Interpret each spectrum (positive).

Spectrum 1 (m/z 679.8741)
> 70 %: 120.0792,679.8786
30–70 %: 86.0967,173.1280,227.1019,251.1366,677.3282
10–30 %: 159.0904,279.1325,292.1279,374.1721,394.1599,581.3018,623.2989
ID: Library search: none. No formula scored well. By mass alone: 86.0967 C5H12N+. Eluted at 275 s.

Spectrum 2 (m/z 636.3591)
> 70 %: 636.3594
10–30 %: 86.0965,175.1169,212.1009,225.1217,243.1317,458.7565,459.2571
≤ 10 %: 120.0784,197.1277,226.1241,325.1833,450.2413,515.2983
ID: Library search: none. No formula scored well. By mass alone: 86.0965 C5H12N+. Eluted at 276 s.

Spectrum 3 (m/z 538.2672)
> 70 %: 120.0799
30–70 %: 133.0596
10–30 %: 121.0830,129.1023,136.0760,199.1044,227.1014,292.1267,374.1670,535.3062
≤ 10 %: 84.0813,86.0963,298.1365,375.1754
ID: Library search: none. No formula scored well. By mass alone: 86.0963 C5H12N+, 84.0813 C5H10N+. Eluted at 280 s.

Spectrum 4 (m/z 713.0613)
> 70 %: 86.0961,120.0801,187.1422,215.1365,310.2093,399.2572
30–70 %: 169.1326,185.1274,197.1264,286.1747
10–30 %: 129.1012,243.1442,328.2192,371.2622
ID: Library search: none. No formula scored well. By mass alone: 86.0961 C5H12N+. Eluted at 283 s.

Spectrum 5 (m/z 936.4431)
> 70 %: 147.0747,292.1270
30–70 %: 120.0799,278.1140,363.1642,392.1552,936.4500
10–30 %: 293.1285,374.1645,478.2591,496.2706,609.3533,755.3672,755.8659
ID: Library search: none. No formula scored well. By mass alone: 147.0747 C5H11N2O3+. Eluted at 284 s.

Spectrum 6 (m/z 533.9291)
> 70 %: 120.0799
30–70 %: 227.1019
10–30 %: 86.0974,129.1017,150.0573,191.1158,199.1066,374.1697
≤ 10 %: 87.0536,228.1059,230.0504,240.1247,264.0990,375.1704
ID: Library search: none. No formula scored well. By mass alone: 87.0536 C3H7N2O+, 86.0974 C5H12N+. Eluted at 285 s.

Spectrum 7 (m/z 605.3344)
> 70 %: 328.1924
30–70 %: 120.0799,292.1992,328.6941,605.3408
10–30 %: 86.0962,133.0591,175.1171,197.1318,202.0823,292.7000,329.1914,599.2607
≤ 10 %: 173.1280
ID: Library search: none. No formula scored well. By mass alone: 86.0962 C5H12N+. Eluted at 285 s.

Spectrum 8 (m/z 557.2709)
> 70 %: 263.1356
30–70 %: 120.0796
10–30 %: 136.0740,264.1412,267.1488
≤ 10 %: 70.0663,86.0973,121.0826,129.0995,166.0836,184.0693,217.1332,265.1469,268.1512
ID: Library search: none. No formula scored well. By mass alone: 86.0973 C5H12N+, 70.0663 C4H8N+. Eluted at 285 s.

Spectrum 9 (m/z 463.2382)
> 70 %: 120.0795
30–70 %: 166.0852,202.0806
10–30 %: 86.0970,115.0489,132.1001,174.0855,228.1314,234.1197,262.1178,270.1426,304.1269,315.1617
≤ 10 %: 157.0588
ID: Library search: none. No formula scored well. By mass alone: 174.0855 C6H12N3O3+, 115.0489 C4H7N2O2+, 86.0970 C5H12N+. Eluted at 286 s.

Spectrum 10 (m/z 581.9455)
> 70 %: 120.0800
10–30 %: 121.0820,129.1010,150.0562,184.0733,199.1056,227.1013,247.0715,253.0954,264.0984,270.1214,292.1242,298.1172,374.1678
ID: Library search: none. No formula scored well. Eluted at 289 s.

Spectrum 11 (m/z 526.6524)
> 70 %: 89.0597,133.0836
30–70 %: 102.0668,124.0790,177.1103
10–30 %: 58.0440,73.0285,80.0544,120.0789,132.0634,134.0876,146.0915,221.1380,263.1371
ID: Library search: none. No formula scored well. By mass alone: 89.0597 C4H9O2+, 73.0285 C3H5O2+. Eluted at 291 s.

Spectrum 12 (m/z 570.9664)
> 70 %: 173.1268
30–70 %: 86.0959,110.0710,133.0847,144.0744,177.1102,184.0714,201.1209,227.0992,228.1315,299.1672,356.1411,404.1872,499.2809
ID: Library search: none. No formula scored well. By mass alone: 86.0959 C5H12N+. Eluted at 293 s.

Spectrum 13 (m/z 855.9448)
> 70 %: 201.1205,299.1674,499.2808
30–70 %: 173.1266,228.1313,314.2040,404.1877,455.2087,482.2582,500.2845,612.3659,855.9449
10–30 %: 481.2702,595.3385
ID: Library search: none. No formula scored well. Eluted at 295 s.

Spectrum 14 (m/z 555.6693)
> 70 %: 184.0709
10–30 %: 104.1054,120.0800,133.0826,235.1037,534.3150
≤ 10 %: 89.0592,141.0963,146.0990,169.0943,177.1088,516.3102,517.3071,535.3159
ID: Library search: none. No formula scored well. By mass alone: 104.1054 C5H14NO+, 89.0592 C4H9O2+. Eluted at 295 s.

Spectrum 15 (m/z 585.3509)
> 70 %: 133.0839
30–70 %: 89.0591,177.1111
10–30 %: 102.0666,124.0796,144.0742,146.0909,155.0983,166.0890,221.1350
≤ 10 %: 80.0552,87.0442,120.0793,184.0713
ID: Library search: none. No formula scored well. By mass alone: 146.0909 C5H12N3O2+, 89.0591 C4H9O2+, 87.0442 C4H7O2+. Eluted at 296 s.

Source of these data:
Source given for the study: food metagenome
Instrument: maXis
Sample metadata: method: dilution 1x; material: soylent
Project: GFOP - subsets - Qemistree
